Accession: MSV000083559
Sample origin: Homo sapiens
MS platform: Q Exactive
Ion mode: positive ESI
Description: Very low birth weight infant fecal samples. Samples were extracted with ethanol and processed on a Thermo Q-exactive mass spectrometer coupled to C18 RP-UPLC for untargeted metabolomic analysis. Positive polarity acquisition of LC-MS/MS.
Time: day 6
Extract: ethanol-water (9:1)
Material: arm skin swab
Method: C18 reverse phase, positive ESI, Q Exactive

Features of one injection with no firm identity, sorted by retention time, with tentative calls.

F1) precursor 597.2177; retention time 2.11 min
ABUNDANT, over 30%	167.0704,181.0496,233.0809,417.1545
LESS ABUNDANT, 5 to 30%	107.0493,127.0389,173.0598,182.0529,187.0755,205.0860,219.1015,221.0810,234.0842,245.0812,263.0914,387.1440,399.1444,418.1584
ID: [M+H]+ of C28H36O14; a weak lead is COc1cc(C(=O)C2COC(c3cc(OC)c(OC4OC(CO)C(O)C(O)C4O)c(OC)c3)C2CO)cc(OC)c1O or something close to it. Estimated probability 0.51.
Fragment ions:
417.1545 C22H25O8+ loss of C6H12O6
399.1444 C22H23O7+ loss of C6H14O7
387.1440 C21H23O7+
263.0914 C14H15O5+
245.0812 C14H13O4+
233.0809 C13H13O4+
221.0810 C12H13O4+
219.1015 C13H15O3+
205.0860 C12H13O3+
187.0755 C12H11O2+
181.0496 C9H9O4+
173.0598 C11H9O2+
167.0704 C9H11O3+
127.0389 C6H7O3+
107.0493 C7H7O+

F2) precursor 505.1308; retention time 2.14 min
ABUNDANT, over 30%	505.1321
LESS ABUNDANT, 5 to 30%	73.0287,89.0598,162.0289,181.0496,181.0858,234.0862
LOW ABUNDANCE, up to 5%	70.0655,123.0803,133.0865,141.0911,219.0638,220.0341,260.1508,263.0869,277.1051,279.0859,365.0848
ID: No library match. Formula: undetermined. By mass alone: 141.0911 C8H13O2+, 133.0865 C6H13O3+, 89.0598 C4H9O2+, 73.0287 C3H5O2+, 70.0655 C4H8N+.

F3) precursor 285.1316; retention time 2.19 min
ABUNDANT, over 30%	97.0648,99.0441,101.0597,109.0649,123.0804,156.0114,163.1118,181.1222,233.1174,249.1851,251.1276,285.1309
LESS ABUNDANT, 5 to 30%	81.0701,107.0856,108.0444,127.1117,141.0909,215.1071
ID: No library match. Formula: undetermined. By mass alone: 109.0649 C7H9O+, 107.0856 C8H11+, 81.0701 C6H9+.

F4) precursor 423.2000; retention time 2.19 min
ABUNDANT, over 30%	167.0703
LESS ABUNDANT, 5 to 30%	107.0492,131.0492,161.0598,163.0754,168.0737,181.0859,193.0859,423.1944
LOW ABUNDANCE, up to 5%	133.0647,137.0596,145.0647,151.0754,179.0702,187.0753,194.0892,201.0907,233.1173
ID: Tentatively 5,5'-Dimethoxysecoisolariciresinol, COc1cc(CC(CO)C(CO)Cc2cc(OC)c(O)c(OC)c2)cc(OC)c1O (C22H30O8, [M+H]+). Estimated probability 0.56.
Fragment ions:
193.0859 C11H13O3+
181.0859 C10H13O3+
167.0703 C9H11O3+
163.0754 C10H11O2+
161.0598 C10H9O2+
131.0492 C9H7O+
107.0492 C7H7O+
Structure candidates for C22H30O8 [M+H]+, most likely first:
5,5'-Dimethoxysecoisolariciresinol, COc1cc(CC(CO)C(CO)Cc2cc(OC)c(O)c(OC)c2)cc(OC)c1O: 56%
COc1cc(CC(O)C(O)CC(O)CCc2cc(OC)c(O)c(OC)c2)ccc1O: 4%
other: 40%

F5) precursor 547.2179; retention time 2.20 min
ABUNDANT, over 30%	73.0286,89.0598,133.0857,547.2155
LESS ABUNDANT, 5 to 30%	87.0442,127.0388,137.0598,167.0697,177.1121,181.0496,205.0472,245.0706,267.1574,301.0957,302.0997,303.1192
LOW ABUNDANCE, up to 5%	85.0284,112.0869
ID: Tentative composition C26H36NaO11+. This scan alone may not settle the call. Estimated probability 0.73.
Fragment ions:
547.2155 precursor
303.1192 C15H20NaO5+
302.0997 C13H18O8+•
267.1574 C13H24NaO4+
205.0472 C9H10NaO4+
181.0496 C9H9O4+
177.1121 C8H17O4+
167.0697 C9H11O3+
137.0598 C8H9O2+
133.0857 C6H13O3+
127.0388 C6H7O3+
89.0598 C4H9O2+
87.0442 C4H7O2+
85.0284 C4H5O2+
73.0286 C3H5O2+

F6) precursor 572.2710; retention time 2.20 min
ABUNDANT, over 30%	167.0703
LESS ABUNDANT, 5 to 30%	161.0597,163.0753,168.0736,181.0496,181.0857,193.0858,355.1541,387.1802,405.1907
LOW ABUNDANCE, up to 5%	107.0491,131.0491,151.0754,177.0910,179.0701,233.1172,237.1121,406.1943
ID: [M+NH4]+ of C27H38O12; a weak lead is Ssioriside, COc1cc(CC(CO)C(COC2OCC(O)C(O)C2O)Cc2cc(OC)c(O)c(OC)c2)cc(OC)c1O or something close to it. Estimated probability 0.69.
Fragment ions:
405.1907 C22H29O7+ loss of C5H13NO5
237.1121 C13H17O4+
233.1172 C14H17O3+
193.0858 C11H13O3+
181.0857 C10H13O3+
181.0496 C9H9O4+
179.0701 C10H11O3+
177.0910 C11H13O2+
167.0703 C9H11O3+
163.0753 C10H11O2+
161.0597 C10H9O2+
Structure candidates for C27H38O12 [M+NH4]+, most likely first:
Ssioriside, COc1cc(CC(CO)C(COC2OCC(O)C(O)C2O)Cc2cc(OC)c(O)c(OC)c2)cc(OC)c1O: 69%
other: 31%

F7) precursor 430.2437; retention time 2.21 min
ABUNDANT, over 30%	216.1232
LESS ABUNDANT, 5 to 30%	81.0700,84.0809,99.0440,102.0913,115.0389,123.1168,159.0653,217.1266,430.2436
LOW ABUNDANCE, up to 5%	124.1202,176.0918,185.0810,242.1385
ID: [M+H]+ of C21H35NO8, probably COC(=O)CCC(=O)OCCN1C(C)(C)CC(OC(=O)CCC(=O)OC)CC1(C)C. Class: Carboxylic acids and derivatives. Estimated probability 0.78.
Fragment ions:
430.2436 precursor
216.1232 C10H18NO4+
176.0918 C7H14NO4+
159.0653 C7H11O4+ from *CCOC(=O)CCC(=O)OC
123.1168 C9H15+
115.0389 C5H7O3+ from *C(=O)CCC(=O)OC
102.0913 C5H12NO+
99.0440 C5H7O2+
84.0809 C5H10N+ tetrahydropyridinium (piperidine type)
81.0700 C6H9+
Structure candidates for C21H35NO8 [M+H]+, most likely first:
COC(=O)CCC(=O)OCCN1C(C)(C)CC(OC(=O)CCC(=O)OC)CC1(C)C: 78%
other: 22%

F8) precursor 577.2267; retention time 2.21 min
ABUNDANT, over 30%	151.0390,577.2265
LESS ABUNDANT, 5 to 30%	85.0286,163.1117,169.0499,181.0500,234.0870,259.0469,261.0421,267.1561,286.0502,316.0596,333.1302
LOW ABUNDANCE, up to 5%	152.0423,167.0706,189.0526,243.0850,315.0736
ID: C27H38NaO12+; most likely C27H38O12 as [M+Na]+. No structure assigned. Estimated probability 0.75.
Fragment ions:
577.2265 precursor
333.1302 C16H22NaO6+
316.0596 C16H12O7+•
267.1561 C13H24NaO4+
243.0850 C9H16NaO6+
234.0870 C11H15NaO4+•
189.0526 C9H10NaO3+
181.0500 C9H9O4+
169.0499 C8H9O4+
167.0706 C9H11O3+
163.1117 C11H15O+
151.0390 C8H7O3+
85.0286 C4H5O2+
Structure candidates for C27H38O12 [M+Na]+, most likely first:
Ssioriside, COc1cc(CC(CO)C(COC2OCC(O)C(O)C2O)Cc2cc(OC)c(O)c(OC)c2)cc(OC)c1O: 41%
other: 59%

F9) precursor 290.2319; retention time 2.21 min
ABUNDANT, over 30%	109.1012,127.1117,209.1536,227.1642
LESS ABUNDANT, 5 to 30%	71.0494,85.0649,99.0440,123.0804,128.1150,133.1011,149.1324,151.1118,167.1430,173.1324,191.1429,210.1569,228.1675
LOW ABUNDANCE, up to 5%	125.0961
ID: C15H32NO4+; most likely C15H28O4 as [M+NH4]+. No structure assigned. Estimated probability 0.85.
Fragment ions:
227.1642 C13H23O3+ loss of C2H9NO
209.1536 C13H21O2+ loss of C2H11NO2
191.1429 C13H19O+ loss of C2H13NO3
173.1324 C13H17+ loss of C2H15NO4
151.1118 C10H15O+ loss of C5H17NO3
149.1324 C11H17+ loss of C4H15NO4
133.1011 C10H13+ loss of C5H19NO4
127.1117 C8H15O+ loss of C7H17NO3
125.0961 C8H13O+ loss of C7H19NO3
123.0804 C8H11O+ loss of C7H21NO3
109.1012 C8H13+ loss of C7H19NO4
99.0440 C5H7O2+ loss of C10H25NO2
85.0649 C5H9O+
71.0494 C4H7O+

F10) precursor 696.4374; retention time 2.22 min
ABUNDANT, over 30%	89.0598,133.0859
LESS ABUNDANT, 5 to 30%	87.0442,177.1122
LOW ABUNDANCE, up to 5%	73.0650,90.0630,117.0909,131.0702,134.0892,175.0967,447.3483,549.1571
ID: [M+NH4]+ of C30H62O16, probably HO-PEG15-OH, OCCOCCOCCOCCOCCOCCOCCOCCOCCOCCOCCOCCOCCOCCOCCO. Estimated probability 0.89.
Fragment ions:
177.1122 C8H17O4+ from *CCOCCOCCOCCO
133.0859 C6H13O3+ from *CCOCCOCCO
131.0702 C6H11O3+
89.0598 C4H9O2+ from *CCOCCO
87.0442 C4H7O2+
Structure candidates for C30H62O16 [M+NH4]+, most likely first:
HO-PEG15-OH, OCCOCCOCCOCCOCCOCCOCCOCCOCCOCCOCCOCCOCCOCCOCCO: 89%
other: 11%

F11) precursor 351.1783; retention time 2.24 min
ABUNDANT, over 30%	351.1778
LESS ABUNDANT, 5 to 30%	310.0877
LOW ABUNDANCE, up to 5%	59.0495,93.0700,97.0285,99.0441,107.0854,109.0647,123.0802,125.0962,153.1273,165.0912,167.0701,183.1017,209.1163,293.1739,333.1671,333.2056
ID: Tentative composition C17H28NaO6+. Estimated probability 0.63.
Fragment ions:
351.1778 precursor
333.1671 C17H26NaO5+ loss of H2O
209.1163 C12H17O3+ loss of C5H11NaO3
183.1017 C10H15O3+ loss of C7H13NaO3
167.0701 C9H11O3+ loss of C8H17NaO3
165.0912 C10H13O2+ loss of C7H15NaO4
153.1273 C10H17O+ loss of C7H11NaO5
125.0962 C8H13O+
123.0802 C8H11O+
109.0647 C7H9O+
107.0854 C8H11+
99.0441 C5H7O2+
97.0285 C5H5O2+
93.0700 C7H9+
59.0495 C3H7O+

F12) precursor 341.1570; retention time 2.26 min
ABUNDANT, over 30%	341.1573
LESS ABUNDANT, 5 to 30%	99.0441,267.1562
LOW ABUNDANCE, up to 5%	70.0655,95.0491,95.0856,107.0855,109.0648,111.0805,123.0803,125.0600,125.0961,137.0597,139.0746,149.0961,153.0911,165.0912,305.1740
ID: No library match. Formula: undetermined. Precursor loses C2H2O3 to 267.1562. By mass alone: 125.0600 C7H9O2+, 107.0855 C8H11+, 95.0856 C7H11+, 70.0655 C4H8N+.

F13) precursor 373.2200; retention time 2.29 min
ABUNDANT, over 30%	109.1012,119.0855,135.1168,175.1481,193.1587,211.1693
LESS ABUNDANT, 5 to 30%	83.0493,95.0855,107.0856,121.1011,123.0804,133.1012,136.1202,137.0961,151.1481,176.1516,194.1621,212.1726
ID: C19H33O7+; most likely C19H32O7 as [M+H]+. No structure assigned. Estimated probability 0.98.
Fragment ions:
211.1693 C13H23O2+ loss of C6H10O5
193.1587 C13H21O+ loss of C6H12O6
175.1481 C13H19+ loss of C6H14O7
151.1481 C11H19+
137.0961 C9H13O+
135.1168 C10H15+
133.1012 C10H13+
123.0804 C8H11O+
121.1011 C9H13+
119.0855 C9H11+
109.1012 C8H13+
107.0856 C8H11+
95.0855 C7H11+
83.0493 C5H7O+
Structure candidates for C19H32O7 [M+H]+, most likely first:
CC1=CC(=O)CC(C)(C)C1CCC(C)OC1OC(CO)C(O)C(O)C1O: 12%
other: 88%

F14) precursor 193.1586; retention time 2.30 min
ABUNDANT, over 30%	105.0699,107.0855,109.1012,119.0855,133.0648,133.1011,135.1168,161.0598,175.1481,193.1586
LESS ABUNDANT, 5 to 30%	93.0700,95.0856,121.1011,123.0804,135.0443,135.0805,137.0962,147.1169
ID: The ion is C13H21O+. Estimated probability 1.00.
Fragment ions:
193.1586 precursor
175.1481 C13H19+ loss of H2O
147.1169 C11H15+ loss of C2H6O
137.0962 C9H13O+ loss of C4H8
135.1168 C10H15+ loss of C3H6O
135.0805 C9H11O+ loss of C4H10
133.1011 C10H13+ loss of C3H8O
123.0804 C8H11O+ loss of C5H10
121.1011 C9H13+ loss of C4H8O
119.0855 C9H11+ loss of C4H10O
109.1012 C8H13+ loss of C5H8O
107.0855 C8H11+ loss of C5H10O
105.0699 C8H9+ loss of C5H12O
95.0856 C7H11+ loss of C6H10O
93.0700 C7H9+ loss of C6H12O

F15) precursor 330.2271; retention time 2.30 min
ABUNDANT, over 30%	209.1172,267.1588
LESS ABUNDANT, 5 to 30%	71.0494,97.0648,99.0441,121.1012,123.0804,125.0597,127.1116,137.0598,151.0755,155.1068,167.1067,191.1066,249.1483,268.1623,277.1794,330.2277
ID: C17H32NO5+; most likely C17H28O5 as [M+NH4]+. No structure assigned. Estimated probability 0.83.
Fragment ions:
330.2277 precursor
277.1794 C17H25O3+ loss of 2 H2O + NH3
267.1588 C15H23O4+ loss of C2H9NO
249.1483 C15H21O3+ loss of C2H11NO2
167.1067 C10H15O2+ loss of C7H17NO3
155.1068 C9H15O2+ loss of C8H17NO3
151.0755 C9H11O2+ loss of C8H21NO3
137.0598 C8H9O2+ loss of C9H23NO3
127.1116 C8H15O+
125.0597 C7H9O2+
123.0804 C8H11O+
121.1012 C9H13+
99.0441 C5H7O2+
97.0648 C6H9O+
71.0494 C4H7O+
Structure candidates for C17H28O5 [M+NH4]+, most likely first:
Arteether, CCOC1OC2OC3(C)CCC4C(C)CCC(C1C)C24OO3: 22%
other: 78%

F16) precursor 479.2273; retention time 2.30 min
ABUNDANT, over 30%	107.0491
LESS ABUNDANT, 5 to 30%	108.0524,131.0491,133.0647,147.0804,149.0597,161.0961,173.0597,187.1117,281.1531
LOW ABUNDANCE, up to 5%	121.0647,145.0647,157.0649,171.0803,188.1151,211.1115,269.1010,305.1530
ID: [M+H]+ of C25H34O9; a weak lead is OCC1OC(OC(CCc2ccc(O)cc2)CC(O)CCc2ccc(O)cc2)C(O)C(O)C1O or something close to it. Estimated probability 0.52.
Fragment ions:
281.1531 C19H21O2+ loss of C6H14O7
187.1117 C13H15O+
173.0597 C11H9O2+
161.0961 C11H13O+
157.0649 C11H9O+
149.0597 C9H9O2+
147.0804 C10H11O+
133.0647 C9H9O+
131.0491 C9H7O+
107.0491 C7H7O+
Structure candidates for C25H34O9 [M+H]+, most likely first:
OCC1OC(OC(CCc2ccc(O)cc2)CC(O)CCc2ccc(O)cc2)C(O)C(O)C1O: 19%
other: 81%

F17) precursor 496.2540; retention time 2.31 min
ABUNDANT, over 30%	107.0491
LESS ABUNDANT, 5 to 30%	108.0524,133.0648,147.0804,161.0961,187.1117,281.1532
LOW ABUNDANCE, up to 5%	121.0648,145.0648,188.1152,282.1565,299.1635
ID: [M+NH4]+ of C25H34O9; a weak lead is OCC1OC(OC(CCc2ccc(O)cc2)CC(O)CCc2ccc(O)cc2)C(O)C(O)C1O or something close to it. Estimated probability 0.52.
Fragment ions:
187.1117 C13H15O+
161.0961 C11H13O+
147.0804 C10H11O+
133.0648 C9H9O+
107.0491 C7H7O+
Structure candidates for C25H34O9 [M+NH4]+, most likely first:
OCC1OC(OC(CCc2ccc(O)cc2)CC(O)CCc2ccc(O)cc2)C(O)C(O)C1O: 52%
OCC1OC(OC(CCc2ccc(O)cc2)C(O)CCCc2ccc(O)cc2)C(O)C(O)C1O: 6%
other: 42%

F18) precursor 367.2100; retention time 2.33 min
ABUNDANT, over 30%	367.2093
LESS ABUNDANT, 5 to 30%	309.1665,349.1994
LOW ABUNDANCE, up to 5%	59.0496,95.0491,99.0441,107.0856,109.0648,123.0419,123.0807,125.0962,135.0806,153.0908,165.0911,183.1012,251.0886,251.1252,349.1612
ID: Tentatively the lipid FA 18:2;O4 (C18H32O6, [M+Na]+). Estimated probability 0.56.
Fragment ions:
367.2093 precursor
349.1994 C18H30NaO5+ loss of H2O
309.1665 C15H26NaO5+ loss of C3H6O
251.1252 C12H20NaO4+ loss of C6H12O2
251.0886 C11H16NaO5+ loss of C7H16O
183.1012 C10H15O3+ loss of C8H17NaO3
165.0911 C10H13O2+
153.0908 C9H13O2+
135.0806 C9H11O+
125.0962 C8H13O+
123.0807 C8H11O+
123.0419 C5H8NaO2+
109.0648 C7H9O+
107.0856 C8H11+
99.0441 C5H7O2+
95.0491 C6H7O+
59.0496 C3H7O+

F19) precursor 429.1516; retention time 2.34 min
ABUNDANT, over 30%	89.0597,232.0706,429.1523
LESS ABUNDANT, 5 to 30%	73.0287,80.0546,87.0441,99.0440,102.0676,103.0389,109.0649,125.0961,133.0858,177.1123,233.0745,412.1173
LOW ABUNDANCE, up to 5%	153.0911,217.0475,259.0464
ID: C21H26NaO8+; most likely C21H26O8 as [M+Na]+. No structure assigned. Estimated probability 0.84.
Fragment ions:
429.1523 precursor
232.0706 C11H13NaO4+•
217.0475 C10H10NaO4+
177.1123 C8H17O4+
153.0911 C9H13O2+
133.0858 C6H13O3+
125.0961 C8H13O+
109.0649 C7H9O+
103.0389 C4H7O3+
99.0440 C5H7O2+
89.0597 C4H9O2+
87.0441 C4H7O2+
73.0287 C3H5O2+
Structure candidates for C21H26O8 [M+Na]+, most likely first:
COc1cc(C(O)C(CO)Oc2c(OC)cc(C=CCO)cc2OC)ccc1O: 47%
other: 53%

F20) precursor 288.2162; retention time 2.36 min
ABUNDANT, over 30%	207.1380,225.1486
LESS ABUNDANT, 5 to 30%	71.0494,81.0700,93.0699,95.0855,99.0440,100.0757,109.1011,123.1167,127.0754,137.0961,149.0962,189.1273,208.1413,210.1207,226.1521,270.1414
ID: C15H30NO4+; most likely C15H26O4 as [M+NH4]+. No structure assigned. Estimated probability 0.81.
Fragment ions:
225.1486 C13H21O3+ loss of C2H9NO
207.1380 C13H19O2+ loss of C2H11NO2
189.1273 C13H17O+ loss of C2H13NO3
149.0962 C10H13O+ loss of C5H17NO3
137.0961 C9H13O+ loss of C6H17NO3
127.0754 C7H11O2+ loss of C8H19NO2
123.1167 C9H15+ loss of C6H15NO4
109.1011 C8H13+ loss of C7H17NO4
99.0440 C5H7O2+ loss of C10H23NO2
95.0855 C7H11+ loss of C8H19NO4
93.0699 C7H9+ loss of C8H21NO4
81.0700 C6H9+
71.0494 C4H7O+

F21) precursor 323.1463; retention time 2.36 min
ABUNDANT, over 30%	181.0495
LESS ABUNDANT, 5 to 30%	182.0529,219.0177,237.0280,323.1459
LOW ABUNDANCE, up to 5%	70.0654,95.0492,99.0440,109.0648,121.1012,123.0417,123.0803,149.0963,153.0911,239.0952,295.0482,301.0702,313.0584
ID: Tentative composition C15H24NaO6+. Estimated probability 0.58.
Fragment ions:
323.1459 precursor
181.0495 C9H9O4+ loss of C6H15NaO2
123.0417 C5H8NaO2+

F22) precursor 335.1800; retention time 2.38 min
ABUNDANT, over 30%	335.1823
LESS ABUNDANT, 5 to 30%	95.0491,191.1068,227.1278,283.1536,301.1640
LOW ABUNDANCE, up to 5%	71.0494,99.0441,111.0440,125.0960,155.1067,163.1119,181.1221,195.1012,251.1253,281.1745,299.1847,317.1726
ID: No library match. Formula: undetermined. By mass alone: 163.1119 C11H15O+, 71.0494 C4H7O+.

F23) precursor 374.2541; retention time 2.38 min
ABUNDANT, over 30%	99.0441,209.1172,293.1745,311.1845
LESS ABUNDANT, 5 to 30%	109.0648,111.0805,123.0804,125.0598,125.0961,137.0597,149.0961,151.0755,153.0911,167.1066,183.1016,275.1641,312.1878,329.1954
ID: C19H36NO6+; most likely C19H32O6 as [M+NH4]+. No structure assigned. Estimated probability 0.86.
Fragment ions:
329.1954 C17H29O6+ loss of C2H7N
311.1845 C17H27O5+ loss of C2H9NO
293.1745 C17H25O4+ loss of C2H11NO2
275.1641 C17H23O3+ loss of C2H13NO3
183.1016 C10H15O3+ loss of C9H21NO3
167.1066 C10H15O2+
153.0911 C9H13O2+
151.0755 C9H11O2+
149.0961 C10H13O+
137.0597 C8H9O2+
125.0961 C8H13O+
125.0598 C7H9O2+
123.0804 C8H11O+
111.0805 C7H11O+
109.0648 C7H9O+
99.0441 C5H7O2+

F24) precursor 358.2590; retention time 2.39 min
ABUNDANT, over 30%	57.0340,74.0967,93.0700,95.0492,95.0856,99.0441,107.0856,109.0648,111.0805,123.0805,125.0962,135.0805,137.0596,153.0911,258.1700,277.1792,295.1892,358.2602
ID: Tentative composition C19H36NO5+. This scan alone may not settle the call. Estimated probability 0.80.
Fragment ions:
358.2602 precursor
295.1892 C17H27O4+ loss of C2H9NO
277.1792 C17H25O3+ loss of C2H11NO2
258.1700 C13H24NO4+ loss of C6H12O
153.0911 C9H13O2+
137.0596 C8H9O2+
135.0805 C9H11O+
125.0962 C8H13O+
123.0805 C8H11O+
111.0805 C7H11O+
109.0648 C7H9O+
107.0856 C8H11+
99.0441 C5H7O2+
95.0856 C7H11+
95.0492 C6H7O+
93.0700 C7H9+
57.0340 C3H5O+

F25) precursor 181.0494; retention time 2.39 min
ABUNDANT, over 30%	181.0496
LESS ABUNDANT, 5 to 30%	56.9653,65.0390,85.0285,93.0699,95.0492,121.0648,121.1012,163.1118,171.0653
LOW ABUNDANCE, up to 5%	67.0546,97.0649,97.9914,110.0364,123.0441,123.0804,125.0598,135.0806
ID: Tentatively Syringic acid, COc1cc(C(=O)O)cc(OC)c1O (C9H10O5, [M+H-H2O]+). Estimated probability 0.55.
Fragment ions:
181.0496 precursor
125.0598 C7H9O2+ loss of C2O2
123.0441 C7H7O2+ loss of C2H2O2
110.0364 C6H6O2+•
97.0649 C6H9O+ loss of C3O3
95.0492 C6H7O+ loss of C3H2O3
93.0699 C7H9+ loss of C2O4
85.0285 C4H5O2+ loss of C5H4O2
67.0546 C5H7+ loss of C4H2O4
65.0390 C5H5+ loss of C4H4O4
Structure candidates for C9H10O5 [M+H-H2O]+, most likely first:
Syringic acid, COc1cc(C(=O)O)cc(OC)c1O: 55%
3-Hydroxy-4,5-dimethoxybenzoic acid, COc1cc(C(=O)O)cc(O)c1OC: 5%
other: 40%
